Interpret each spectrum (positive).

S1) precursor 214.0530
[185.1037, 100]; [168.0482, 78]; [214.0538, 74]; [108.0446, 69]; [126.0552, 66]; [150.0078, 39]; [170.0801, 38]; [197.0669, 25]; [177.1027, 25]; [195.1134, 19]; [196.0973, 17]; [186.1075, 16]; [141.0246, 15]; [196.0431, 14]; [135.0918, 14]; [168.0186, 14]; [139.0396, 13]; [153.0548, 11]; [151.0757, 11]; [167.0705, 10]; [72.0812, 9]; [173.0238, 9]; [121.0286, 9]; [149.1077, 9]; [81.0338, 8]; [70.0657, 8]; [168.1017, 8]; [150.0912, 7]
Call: Precursor loses H2O to 196.0431, CH2O2 to 168.0482. Best ion formula, uncertain: C9H12NO3S+. This scan alone may not settle the call. Elutes at 0.8 min.

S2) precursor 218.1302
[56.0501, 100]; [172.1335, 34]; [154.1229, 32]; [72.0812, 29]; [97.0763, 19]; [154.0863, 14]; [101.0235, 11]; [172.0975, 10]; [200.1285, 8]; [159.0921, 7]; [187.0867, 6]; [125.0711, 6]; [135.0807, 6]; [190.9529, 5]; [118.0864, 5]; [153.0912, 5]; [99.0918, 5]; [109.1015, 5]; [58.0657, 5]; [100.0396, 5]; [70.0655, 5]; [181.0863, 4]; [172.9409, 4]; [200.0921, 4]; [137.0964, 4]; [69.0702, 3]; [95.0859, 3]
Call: Likely Noramidopyrine, CNc1c(C)n(C)n(-c2ccccc2)c1=O (C12H15N3O, [M+H]+). Elutes at 1.3 min.
Structure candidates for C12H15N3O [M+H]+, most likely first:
Noramidopyrine, CNc1c(C)n(C)n(-c2ccccc2)c1=O, p=0.77
not listed, p=0.23

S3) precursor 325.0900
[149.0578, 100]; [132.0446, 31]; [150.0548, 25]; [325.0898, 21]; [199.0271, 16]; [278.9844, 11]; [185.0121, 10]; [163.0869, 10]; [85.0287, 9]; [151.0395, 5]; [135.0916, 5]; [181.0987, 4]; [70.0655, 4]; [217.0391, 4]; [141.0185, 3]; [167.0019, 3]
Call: Precursor loses C6H8O6 to 149.0578. Low-mass fragments fit 85.0287 C4H5O2+. Formula: undetermined. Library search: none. Elutes at 1.2 min.

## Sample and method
Sample origin: Homo sapiens
Acquired on: Q Exactive
Method: C18 positive ESI, Q Exactive
Extract: methanol
Material: urine
Clinical group: healthy
Data set: Amerindians UrbanizationGradient
Accession: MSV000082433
